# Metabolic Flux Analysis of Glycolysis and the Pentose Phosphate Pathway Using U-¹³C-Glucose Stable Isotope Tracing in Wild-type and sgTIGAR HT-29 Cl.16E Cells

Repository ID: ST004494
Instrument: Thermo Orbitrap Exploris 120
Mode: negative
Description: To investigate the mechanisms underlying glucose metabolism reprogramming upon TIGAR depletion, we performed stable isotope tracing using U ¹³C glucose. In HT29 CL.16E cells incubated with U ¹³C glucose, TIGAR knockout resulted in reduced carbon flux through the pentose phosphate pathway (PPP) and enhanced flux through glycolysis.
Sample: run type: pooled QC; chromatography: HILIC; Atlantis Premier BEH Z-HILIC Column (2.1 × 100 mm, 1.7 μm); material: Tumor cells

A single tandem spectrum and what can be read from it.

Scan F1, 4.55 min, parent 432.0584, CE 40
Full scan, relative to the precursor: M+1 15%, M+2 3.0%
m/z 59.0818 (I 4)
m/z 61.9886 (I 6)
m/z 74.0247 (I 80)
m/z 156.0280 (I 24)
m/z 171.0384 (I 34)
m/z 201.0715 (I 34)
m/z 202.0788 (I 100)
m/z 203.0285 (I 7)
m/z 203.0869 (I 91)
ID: Low-mass fragments fit 74.0247 C2H4NO2-. Often a marker: 74.0247 (glycinate); isomers are possible. Candidate ion formulas, none certain: C19H14NO11-, score 0.10.
